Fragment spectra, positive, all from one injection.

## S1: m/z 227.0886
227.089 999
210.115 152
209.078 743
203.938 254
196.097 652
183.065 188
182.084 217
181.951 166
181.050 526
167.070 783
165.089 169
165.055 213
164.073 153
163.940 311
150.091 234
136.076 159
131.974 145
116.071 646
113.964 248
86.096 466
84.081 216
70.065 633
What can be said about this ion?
Mass differences fit H2O to 209.078. Low-mass fragments fit 116.071 C5H10NO2+, 84.081 C5H10N+, 70.065 C4H8N+. Formula: undetermined. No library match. RT = 0.6 min

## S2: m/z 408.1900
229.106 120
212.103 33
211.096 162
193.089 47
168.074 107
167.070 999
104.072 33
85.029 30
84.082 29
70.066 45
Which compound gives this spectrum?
Tentatively COc1cc(CC(O)CO)cc(OC)c1OC1OC(CO)C(O)C(O)C1O or a related isomer (C17H26O10, [M+NH4]+). RT = 0.6 min.
Candidates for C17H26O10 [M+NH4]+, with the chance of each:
- 0.53 COc1cc(CC(O)CO)cc(OC)c1OC1OC(CO)C(O)C(O)C1O
- 0.10 Todatriol glucoside, COc1cc(CC(O)COC2OC(CO)C(O)C(O)C2O)cc(O)c1OC
- 0.06 COc1cc(CC(O)COC2OC(CO)C(O)C(O)C2O)cc(OC)c1O
- 0.31 none of these
Fragment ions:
- 167.070 C9H11O3+
- 211.096 C11H15O4+
- 229.106 C11H17O5+

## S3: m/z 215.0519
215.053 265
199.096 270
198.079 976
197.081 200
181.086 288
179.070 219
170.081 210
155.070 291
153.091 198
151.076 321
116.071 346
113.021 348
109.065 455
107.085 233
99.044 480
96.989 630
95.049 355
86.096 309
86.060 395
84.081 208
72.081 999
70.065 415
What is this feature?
Formula: undetermined. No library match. RT = 0.6 min

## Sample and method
Organism: Homo sapiens
MS platform: Q Exactive
Preparation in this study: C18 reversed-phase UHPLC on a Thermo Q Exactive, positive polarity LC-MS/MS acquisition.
Method: C18 RP-UHPLC, positive mode, Q Exactive
Material: feces
Dataset: ONR HumanStudy
